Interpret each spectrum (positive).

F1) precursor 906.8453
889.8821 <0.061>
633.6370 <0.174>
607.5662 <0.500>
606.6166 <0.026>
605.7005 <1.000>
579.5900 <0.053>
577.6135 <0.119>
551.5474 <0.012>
Ion formula probably C57H112NO6+. A better scan would help confirm this. Elutes at 29.5 min.

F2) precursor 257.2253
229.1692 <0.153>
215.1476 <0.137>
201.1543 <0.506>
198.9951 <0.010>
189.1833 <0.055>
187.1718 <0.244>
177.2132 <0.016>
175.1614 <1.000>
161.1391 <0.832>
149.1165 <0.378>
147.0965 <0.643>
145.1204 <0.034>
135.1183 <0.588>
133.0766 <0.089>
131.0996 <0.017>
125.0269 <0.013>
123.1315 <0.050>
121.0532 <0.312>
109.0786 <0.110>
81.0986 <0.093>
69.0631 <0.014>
The ion is C19H29+. A better scan would help confirm this. Much of the strong signal is not assigned to this ion. Elutes at 29.4 min.

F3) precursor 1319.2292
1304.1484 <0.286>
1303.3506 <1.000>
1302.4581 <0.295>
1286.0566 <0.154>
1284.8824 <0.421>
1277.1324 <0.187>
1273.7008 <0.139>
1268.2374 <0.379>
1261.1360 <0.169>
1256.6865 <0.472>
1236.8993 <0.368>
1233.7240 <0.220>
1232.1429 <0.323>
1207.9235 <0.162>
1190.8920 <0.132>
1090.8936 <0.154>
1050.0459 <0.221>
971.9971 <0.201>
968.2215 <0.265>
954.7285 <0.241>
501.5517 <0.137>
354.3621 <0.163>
The ion is C90H160NO4+. Another ion of the same compound would help confirm this. Much of the strong signal is not assigned to this ion. Elutes at 29.4 min.

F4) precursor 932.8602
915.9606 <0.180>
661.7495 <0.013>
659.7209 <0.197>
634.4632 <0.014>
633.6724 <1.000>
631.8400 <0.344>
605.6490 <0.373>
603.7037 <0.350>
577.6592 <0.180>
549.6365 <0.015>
Ion formula probably C59H114NO6+. Elutes at 29.5 min.

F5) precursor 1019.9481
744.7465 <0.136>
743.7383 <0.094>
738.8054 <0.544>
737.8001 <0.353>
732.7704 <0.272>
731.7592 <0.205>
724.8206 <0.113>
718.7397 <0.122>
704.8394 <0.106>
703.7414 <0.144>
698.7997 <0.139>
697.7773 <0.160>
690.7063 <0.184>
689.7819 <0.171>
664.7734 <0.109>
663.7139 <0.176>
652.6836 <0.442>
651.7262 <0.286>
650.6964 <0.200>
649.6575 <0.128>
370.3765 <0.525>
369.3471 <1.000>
Ion formula probably C72H123O2+. A better scan would help confirm this. Much of the strong signal is not assigned to this ion. Elutes at 29.4 min.

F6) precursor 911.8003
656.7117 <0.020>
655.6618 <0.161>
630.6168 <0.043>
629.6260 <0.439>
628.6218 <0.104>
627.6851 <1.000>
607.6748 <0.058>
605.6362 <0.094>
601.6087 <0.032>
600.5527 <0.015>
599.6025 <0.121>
The ion is C57H108NaO6+. A better scan would help confirm this. Elutes at 29.5 min.

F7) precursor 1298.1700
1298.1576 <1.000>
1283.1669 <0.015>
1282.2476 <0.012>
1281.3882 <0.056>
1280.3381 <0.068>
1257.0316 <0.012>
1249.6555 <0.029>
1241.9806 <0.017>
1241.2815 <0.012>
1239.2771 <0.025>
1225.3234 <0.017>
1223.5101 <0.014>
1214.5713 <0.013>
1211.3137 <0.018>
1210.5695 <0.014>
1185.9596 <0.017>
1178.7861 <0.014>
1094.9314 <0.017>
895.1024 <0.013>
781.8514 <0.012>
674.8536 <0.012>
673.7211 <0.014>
Ion formula probably C90H153O4+. Another ion of the same compound would help confirm this. Elutes at 29.5 min.

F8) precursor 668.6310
651.6546 <0.089>
650.6310 <0.282>
611.3439 <0.028>
610.6505 <0.114>
608.4997 <0.053>
569.1859 <0.028>
555.5198 <0.036>
549.6727 <0.026>
539.3378 <0.033>
481.3943 <0.030>
454.2677 <0.028>
410.1686 <0.070>
404.9446 <0.037>
369.3725 <1.000> C24H49O2+
368.2159 <0.022>
310.3387 <0.029>
297.2478 <0.025>
283.3366 <0.540>
263.2359 <0.024>
238.2126 <0.022>
229.1764 <0.030>
161.0762 <0.031>
Ion formula probably C45H82NO2+. Elutes at 29.4 min.

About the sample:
Mass spectrometer: LTQ Velos ETD
Sample: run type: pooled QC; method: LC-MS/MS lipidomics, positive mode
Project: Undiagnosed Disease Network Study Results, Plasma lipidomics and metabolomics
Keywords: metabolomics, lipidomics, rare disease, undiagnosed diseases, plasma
